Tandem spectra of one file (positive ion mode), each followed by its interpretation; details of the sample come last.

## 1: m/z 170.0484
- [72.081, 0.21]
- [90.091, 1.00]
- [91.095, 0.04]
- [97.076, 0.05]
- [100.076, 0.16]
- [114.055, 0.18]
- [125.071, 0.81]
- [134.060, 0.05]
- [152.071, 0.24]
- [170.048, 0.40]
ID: Ion C4H12NO4S+, likely [M+H]+ of C4H11NO4S; structure open. Eluted at 0.3 min.

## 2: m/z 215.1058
- [70.066, 0.52] C4H8N+ (C5H7NO4 lost)
- [72.081, 0.82] C4H10N+ (C5H5NO4 lost)
- [84.081, 0.41] C5H10N+ (C4H5NO4 lost)
- [90.091, 0.22] C4H12NO+ (C5H3NO3 lost)
- [100.076, 0.31] C5H10NO+ (C4H5NO3 lost)
- [116.071, 0.47] C5H10NO2+ (C4H5NO2 lost)
- [128.107, 0.43] C7H14NO+ (C2HNO3 lost)
- [158.081, 0.31] C7H12NO3+ (C2H3NO lost)
- [170.048, 1.00]
- [215.103, 0.26] C9H15N2O4+ (precursor)
ID: Ion C9H15N2O4+, likely [M+H]+ of C9H14N2O4; structure open. Eluted at 0.3 min.

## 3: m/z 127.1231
- [70.066, 0.20] C4H8N+ (C3H7N lost)
- [82.065, 0.79] C5H8N+ (C2H7N lost)
- [84.081, 1.00] C5H10N+ (C2H5N lost)
- [96.044, 0.16]
- [98.060, 0.24]
- [100.024, 0.20]
- [100.076, 0.12]
- [105.003, 0.14]
- [109.076, 0.46]
- [113.035, 0.18]
ID: Ion C7H15N2+, likely [M+H]+ of C7H14N2; structure open. Eluted at 0.3 min.

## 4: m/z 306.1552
- [60.081, 0.10] C3H10N+
- [85.029, 0.65] C4H5O2+
- [86.097, 1.00] C5H12N+
- [116.071, 0.14] C5H10NO2+ (C8H14O5 lost)
- [132.102, 0.87] C6H14NO2+ (C7H10O5 lost)
- [145.050, 0.28] C6H9O4+ (C7H15NO3 lost)
- [156.066, 0.18] C7H10NO3+ (C6H14O4 lost)
- [158.081, 0.38] C7H12NO3+ (C6H12O4 lost)
- [176.092, 0.17] C7H14NO4+ (C6H10O3 lost)
- [306.155, 0.53] C13H24NO7+ (precursor)
ID: Tentative composition C13H24NO7+. This spectrum alone may not be enough to confirm it. Eluted at 0.4 min.

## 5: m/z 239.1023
- [72.081, 0.46] C4H10N+ (C7H5NO4 lost)
- [105.034, 0.34] C7H5O+ (C4H10N2O3 lost)
- [136.076, 1.00] C8H10NO+ (C3H5NO3 lost)
- [163.076, 0.25] C10H11O2+ (CH4N2O2 lost)
- [165.055, 0.44] C9H9O3+ (C2H6N2O lost)
- [182.081, 0.58] C9H12NO3+ (C2H3NO lost)
- [193.097, 0.37] C10H13N2O2+ (CH2O2 lost)
- [222.074, 0.33]
- [223.144, 0.41]
- [239.101, 0.31] C11H15N2O4+ (precursor)
ID: Tentatively Gly-Tyr, NCC(=O)NC(Cc1ccc(O)cc1)C(=O)O or a related isomer (C11H14N2O4, [M+H]+). Likely class: Carboxylic acids and derivatives. Eluted at 0.4 min.
Possible structures for C11H14N2O4 [M+H]+ (probability): 62% Gly-Tyr, NCC(=O)NC(Cc1ccc(O)cc1)C(=O)O; 38% none of these

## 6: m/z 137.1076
- [61.029, 0.02]
- [79.055, 0.09] C6H7+ (C2H6N2 lost)
- [91.054, 0.04] C7H7+ (CH6N2 lost)
- [92.050, 0.02] C6H6N+ (C2H7N lost)
- [93.070, 0.09] C7H9+ (CH4N2 lost)
- [97.065, 0.04]
- [109.076, 0.06] C6H9N2+ (C2H4 lost)
- [110.060, 0.05]
- [121.065, 0.11]
- [137.108, 1.00] C8H13N2+ (precursor)
ID: Ion C8H13N2+, likely [M+H]+ of C8H12N2; structure open. Eluted at 0.5 min.

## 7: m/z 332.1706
- [85.029, 0.20] C4H5O2+
- [86.097, 0.07] C5H12N+
- [105.034, 0.07] C7H5O+
- [120.081, 0.51] C8H10N+
- [121.084, 0.07]
- [149.060, 1.00] C9H9O2+ (C6H17NO5 lost)
- [150.063, 0.11]
- [166.087, 0.40] C9H12NO2+ (C6H14O5 lost)
- [167.090, 0.06]
- [332.171, 0.18] C15H26NO7+ (precursor)
ID: Tentative composition C15H26NO7+. Eluted at 0.5 min.
Possible structures for C15H25NO7 [M+H]+ (probability): 9% CCCCC(=O)NCC(O)C(O)C1OC(C(=O)O)=CC(O)C1C; 4% CC(C)CC(=O)NCC(O)C(O)C1OC(C(=O)O)=CC(O)C1C; 87% none of these

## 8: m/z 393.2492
- [72.081, 0.26] C4H10N+
- [84.081, 0.26] C5H10N+
- [120.081, 1.00] C8H10N+
- [129.102, 0.17] C6H13N2O+
- [130.086, 0.21] C6H12NO2+
- [147.113, 0.28] C6H15N2O2+
- [149.023, 0.15] C8H5O3+
- [166.087, 0.46] C9H12NO2+
- [219.150, 0.19] C13H19N2O+ (C7H14N2O3 lost)
- [393.250, 0.16] C20H33N4O4+ (precursor)
ID: Tentatively phenylalanylvalyllysine, CC(C)C(NC(=O)C(N)Cc1ccccc1)C(=O)NC(CCCCN)C(=O)O or a related isomer (C20H32N4O4, [M+H]+). Likely class: Polypeptides. Eluted at 0.5 min.
Possible structures for C20H32N4O4 [M+H]+ (probability): 11% phenylalanylvalyllysine, CC(C)C(NC(=O)C(N)Cc1ccccc1)C(=O)NC(CCCCN)C(=O)O; 4% valylphenylalanyllysine, CC(C)C(N)C(=O)NC(Cc1ccccc1)C(=O)NC(CCCCN)C(=O)O; 85% none of these

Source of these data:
Organism or sample type: Mus musculus
MS platform: Q Exactive
Method: C18 positive mode DDA Q Exactive
Material: feces
Project: Maternal Infant Mouse Antibiotics
